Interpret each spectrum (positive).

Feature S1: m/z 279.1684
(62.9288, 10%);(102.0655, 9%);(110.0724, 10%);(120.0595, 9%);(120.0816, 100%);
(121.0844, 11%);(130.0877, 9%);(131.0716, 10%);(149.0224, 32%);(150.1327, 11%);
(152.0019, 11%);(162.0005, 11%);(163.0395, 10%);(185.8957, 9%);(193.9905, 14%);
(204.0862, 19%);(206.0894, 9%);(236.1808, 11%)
Ion C15H23N2O3+, likely [M+H]+ of C15H22N2O3; structure open. This scan alone may not settle the call. Observed at 188 s.
Annotated peaks: 120.0816 = C8H10N+; 149.0224 = C8H5O3+; 163.0395 = C9H7O3+

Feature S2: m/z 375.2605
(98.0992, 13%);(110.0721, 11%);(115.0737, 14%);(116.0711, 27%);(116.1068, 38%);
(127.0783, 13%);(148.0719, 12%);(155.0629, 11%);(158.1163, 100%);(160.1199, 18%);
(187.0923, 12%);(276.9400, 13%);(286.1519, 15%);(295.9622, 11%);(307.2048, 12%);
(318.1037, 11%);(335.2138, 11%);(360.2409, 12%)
By mass alone: 116.0711 C5H10NO2+. No formula scored well. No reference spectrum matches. Observed at 222 s.

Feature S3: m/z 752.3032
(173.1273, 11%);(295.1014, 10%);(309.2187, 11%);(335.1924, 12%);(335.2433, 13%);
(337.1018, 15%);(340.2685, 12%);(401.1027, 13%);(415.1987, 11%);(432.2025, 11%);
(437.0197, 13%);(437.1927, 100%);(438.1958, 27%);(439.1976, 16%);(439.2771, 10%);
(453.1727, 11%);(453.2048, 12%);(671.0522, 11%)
Formula candidates: C39H50N3O8S2+, score 0.18. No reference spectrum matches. Observed at 330 s.

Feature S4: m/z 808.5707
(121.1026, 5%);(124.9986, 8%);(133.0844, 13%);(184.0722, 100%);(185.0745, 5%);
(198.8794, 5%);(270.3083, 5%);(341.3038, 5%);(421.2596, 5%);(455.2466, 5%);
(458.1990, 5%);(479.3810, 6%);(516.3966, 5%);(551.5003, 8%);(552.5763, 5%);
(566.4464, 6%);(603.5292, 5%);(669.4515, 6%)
Ion C42H83NO11P+, likely [M+H]+ of C42H82NO11P; structure open. Observed at 439 s.
Annotated peaks: 124.9986 = C2H6O4P+; 184.0722 = C5H15NO4P+; 341.3038 = C21H41O3+; 421.2596 = C24H37O6+; 551.5003 = C35H67O4+
Possible structures (probability): CCCCCCCCCCCCCCCC(=O)OCC(COP(=O)([O-])OCC[N+](C)(C)C)OC(=O)CCCCCCCC1OOC(CCCCCCCC)O1 as [M+H]+ (0.47); CCCCCCCCCCCCCCCC(=O)OCC(COP(=O)(O)OCC[N+](C)(C)C)OC(=O)CCCCCCCC1OOOC1CCCCCCCC as [M]+ (0.03); something else (0.50)

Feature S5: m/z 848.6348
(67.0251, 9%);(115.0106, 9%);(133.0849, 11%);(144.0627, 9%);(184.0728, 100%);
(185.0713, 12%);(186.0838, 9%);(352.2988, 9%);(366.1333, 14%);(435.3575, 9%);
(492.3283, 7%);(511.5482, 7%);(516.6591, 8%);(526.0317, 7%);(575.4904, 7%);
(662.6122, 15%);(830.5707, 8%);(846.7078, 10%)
A weak lead: PS 40:0, C46H90NO10P, [M+H]+. Observed at 448 s.
Annotated peaks: 184.0728 = C5H15NO4P+; 435.3575 = C24H52O4P+

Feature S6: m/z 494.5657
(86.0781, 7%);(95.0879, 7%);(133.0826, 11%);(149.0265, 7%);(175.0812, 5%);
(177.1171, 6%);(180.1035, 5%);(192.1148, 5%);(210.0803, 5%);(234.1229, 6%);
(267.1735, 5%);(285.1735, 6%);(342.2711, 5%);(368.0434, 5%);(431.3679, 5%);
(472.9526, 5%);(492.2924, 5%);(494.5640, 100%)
Ion formula probably C34H72N+. This scan alone may not settle the call. Observed at 449 s.

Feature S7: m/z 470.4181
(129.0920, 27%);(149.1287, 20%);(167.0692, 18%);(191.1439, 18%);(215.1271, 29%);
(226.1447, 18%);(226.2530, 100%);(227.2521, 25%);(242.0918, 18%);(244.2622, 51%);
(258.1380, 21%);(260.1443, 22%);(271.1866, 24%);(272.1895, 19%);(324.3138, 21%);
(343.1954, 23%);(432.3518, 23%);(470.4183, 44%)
Ion formula probably C28H56NO4+. This scan alone may not settle the call. Some main peaks are unassigned, so the spectrum may be mixed. Observed at 452 s.

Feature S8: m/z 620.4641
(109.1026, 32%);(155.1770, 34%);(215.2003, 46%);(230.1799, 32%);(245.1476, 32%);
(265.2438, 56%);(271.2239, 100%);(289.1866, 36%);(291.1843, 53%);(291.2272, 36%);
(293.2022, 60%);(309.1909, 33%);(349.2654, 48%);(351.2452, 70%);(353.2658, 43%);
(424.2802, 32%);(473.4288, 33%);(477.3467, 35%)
Ion formula probably C33H67NO7P+. This scan alone may not settle the call. Observed at 460 s.

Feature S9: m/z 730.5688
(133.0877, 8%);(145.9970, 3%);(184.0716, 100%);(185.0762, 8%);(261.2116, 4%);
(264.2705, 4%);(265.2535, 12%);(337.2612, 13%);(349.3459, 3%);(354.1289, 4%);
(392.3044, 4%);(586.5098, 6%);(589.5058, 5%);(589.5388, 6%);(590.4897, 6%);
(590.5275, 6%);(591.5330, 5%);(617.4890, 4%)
Ion formula probably C41H81NO7P+. This scan alone may not settle the call. Observed at 476 s.
Annotated peaks: 184.0716 = C9H12O4+•; 265.2535 = C18H33O+; 337.2612 = C20H35NO3+•; 590.4897 = C33H69NO5P+; 590.5275 = C34H73NO4P+; 591.5330 = C38H71O4+; 617.4890 = C35H70O6P+

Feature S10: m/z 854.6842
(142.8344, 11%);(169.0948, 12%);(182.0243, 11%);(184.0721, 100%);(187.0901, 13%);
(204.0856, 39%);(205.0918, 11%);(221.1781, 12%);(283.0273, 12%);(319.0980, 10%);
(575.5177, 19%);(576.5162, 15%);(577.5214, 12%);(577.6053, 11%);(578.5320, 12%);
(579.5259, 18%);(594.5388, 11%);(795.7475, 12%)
Ion formula probably C49H94N2O7P+. Observed at 487 s.

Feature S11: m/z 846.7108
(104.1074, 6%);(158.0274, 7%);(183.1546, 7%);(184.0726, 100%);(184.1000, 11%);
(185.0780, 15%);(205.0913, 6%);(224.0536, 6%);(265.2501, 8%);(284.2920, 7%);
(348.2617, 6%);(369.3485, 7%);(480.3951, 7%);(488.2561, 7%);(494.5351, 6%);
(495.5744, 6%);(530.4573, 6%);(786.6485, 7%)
A weak lead: PC O-40:2, C48H94NO7P, [M+NH4]+. What was isolated is the M+1 isotope of that ion. Observed at 516 s.

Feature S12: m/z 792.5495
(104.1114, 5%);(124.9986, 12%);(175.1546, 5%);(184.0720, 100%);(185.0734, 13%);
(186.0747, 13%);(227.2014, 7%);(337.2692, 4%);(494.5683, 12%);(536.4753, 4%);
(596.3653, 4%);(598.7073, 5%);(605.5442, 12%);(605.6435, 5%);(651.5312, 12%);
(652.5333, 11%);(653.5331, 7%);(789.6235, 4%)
Ion formula probably C45H79NO8P+. Observed at 522 s.
Annotated peaks: 124.9986 = C2H6O4P+; 184.0720 = C5H15NO4P+; 227.2014 = C14H27O2+; 494.5683 = C34H72N+

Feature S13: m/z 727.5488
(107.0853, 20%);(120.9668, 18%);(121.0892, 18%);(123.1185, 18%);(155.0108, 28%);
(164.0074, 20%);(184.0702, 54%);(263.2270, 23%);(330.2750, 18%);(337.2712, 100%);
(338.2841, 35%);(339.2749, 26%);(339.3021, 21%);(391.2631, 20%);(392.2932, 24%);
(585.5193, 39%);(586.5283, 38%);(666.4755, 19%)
Ion formula probably C41H77NO7P+. What was isolated is the M+1 isotope of that ion. Observed at 526 s.

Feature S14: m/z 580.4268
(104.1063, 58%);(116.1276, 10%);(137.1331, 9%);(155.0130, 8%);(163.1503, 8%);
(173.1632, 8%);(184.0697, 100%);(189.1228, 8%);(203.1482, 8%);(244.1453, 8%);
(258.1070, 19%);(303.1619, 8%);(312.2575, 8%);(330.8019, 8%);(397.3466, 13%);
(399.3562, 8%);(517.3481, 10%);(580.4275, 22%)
By mass alone: 137.1331 C10H17+, 104.1063 C5H14NO+. No formula scored well. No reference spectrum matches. Observed at 528 s.

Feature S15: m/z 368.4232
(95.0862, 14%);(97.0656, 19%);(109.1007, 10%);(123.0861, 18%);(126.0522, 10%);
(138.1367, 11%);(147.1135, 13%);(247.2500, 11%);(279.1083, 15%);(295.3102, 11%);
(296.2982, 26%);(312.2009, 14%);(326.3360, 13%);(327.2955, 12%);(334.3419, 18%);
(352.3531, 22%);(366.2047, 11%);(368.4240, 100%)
By mass alone: 109.1007 C8H13+, 97.0656 C6H9O+, 95.0862 C7H11+. No formula scored well. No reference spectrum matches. Observed at 536 s.

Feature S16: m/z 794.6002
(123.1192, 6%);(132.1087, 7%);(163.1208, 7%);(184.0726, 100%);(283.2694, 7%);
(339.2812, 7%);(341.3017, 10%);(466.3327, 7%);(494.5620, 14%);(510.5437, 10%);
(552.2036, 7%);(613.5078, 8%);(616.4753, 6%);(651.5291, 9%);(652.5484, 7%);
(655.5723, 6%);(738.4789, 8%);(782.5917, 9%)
A weak lead: PC O-38:5, C46H84NO7P, [M+H]+. This scan alone may not settle the call. Observed at 537 s.
Annotated peaks: 184.0726 = C5H15NO4P+

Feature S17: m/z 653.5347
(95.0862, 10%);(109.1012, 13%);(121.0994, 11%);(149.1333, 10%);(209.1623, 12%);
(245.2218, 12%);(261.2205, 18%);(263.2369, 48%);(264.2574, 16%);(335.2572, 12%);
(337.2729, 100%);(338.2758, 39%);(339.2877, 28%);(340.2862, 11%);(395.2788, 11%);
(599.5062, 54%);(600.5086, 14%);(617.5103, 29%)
Ion formula probably C39H73O7+. Observed at 539 s.
Annotated peaks: 95.0862 = C7H11+; 109.1012 = C8H13+; 149.1333 = C11H17+; 261.2205 = C18H29O+; 263.2369 = C18H31O+; 335.2572 = C21H35O3+; 337.2729 = C21H37O3+; 339.2877 = C21H39O3+; 395.2788 = C23H39O5+; 599.5062 = C39H67O4+ (loss of 3 H2O); 617.5103 = C39H69O5+ (loss of 2 H2O)

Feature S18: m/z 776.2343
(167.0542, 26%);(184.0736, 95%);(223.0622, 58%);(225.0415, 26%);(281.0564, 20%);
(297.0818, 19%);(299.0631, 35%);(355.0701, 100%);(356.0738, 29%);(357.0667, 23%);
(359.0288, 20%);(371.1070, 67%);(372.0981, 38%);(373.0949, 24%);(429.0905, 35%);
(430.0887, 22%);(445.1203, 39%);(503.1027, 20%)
Likely siloxane background ion. This scan alone may not settle the call. Observed at 588 s.

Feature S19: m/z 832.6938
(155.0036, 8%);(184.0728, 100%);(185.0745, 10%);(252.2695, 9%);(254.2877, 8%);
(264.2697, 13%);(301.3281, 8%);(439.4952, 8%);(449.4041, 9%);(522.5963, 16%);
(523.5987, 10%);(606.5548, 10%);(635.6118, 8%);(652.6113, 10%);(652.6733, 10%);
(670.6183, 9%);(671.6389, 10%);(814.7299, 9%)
A weak lead: SM 42:1;O3, C47H95N2O7P, [M+H]+. What was isolated is the M+1 isotope of that ion. Observed at 607 s.

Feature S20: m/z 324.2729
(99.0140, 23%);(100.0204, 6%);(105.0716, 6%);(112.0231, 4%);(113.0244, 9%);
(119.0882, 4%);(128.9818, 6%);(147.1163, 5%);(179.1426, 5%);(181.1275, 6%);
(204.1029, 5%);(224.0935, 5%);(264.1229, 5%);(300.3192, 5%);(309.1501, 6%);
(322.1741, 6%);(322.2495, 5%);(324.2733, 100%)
No formula scored well. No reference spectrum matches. Observed at 615 s.

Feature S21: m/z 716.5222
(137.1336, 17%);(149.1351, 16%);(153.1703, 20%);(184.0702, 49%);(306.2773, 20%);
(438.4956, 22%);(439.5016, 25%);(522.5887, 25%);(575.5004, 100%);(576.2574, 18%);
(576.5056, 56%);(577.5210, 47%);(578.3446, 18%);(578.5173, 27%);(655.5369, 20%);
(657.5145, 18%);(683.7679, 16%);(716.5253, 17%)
Ion formula probably C39H75NO8P+. Observed at 616 s.

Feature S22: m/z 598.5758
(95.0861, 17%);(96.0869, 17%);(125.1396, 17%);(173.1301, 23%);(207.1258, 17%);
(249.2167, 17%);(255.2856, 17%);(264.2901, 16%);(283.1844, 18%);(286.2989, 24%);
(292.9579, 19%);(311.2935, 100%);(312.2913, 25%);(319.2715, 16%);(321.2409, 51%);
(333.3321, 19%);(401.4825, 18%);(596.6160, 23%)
Ion formula probably C37H76NO4+. Some main peaks are unassigned, so the spectrum may be mixed. Observed at 629 s.

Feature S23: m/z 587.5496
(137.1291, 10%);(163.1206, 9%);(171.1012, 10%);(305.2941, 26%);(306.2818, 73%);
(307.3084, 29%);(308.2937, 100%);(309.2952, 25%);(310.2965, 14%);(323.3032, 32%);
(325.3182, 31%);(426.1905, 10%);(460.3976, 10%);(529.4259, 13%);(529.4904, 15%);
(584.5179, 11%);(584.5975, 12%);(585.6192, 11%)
Ion C38H71N2O2+, likely [M+H]+ of C38H70N2O2; structure open. Observed at 670 s.

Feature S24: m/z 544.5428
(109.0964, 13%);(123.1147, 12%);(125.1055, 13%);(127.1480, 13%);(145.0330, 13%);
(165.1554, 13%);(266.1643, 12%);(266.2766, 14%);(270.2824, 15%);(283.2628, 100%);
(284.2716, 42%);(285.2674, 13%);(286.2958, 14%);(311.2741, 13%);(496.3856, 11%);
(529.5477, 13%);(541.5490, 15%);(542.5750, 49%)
By mass alone: 127.1480 C9H19+. No formula scored well. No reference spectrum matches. Observed at 670 s.

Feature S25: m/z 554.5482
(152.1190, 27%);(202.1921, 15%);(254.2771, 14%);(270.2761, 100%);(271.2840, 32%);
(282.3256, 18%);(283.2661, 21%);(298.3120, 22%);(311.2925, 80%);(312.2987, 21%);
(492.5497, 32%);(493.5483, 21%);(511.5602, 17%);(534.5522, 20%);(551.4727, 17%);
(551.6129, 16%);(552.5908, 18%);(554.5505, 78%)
Ion formula probably C35H72NO3+. This scan alone may not settle the call. Some main peaks are unassigned, so the spectrum may be mixed. Observed at 672 s.

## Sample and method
Source given for the study: Pseudomonas aeruginosa group
Mass spectrometer: maXis
Health: cystic fibrosis
Setting: pH 6
Material: sputum culture in artificial CF medium
Dataset: WinCF pH Experiments
Tags: cystic fibrosis
Accession: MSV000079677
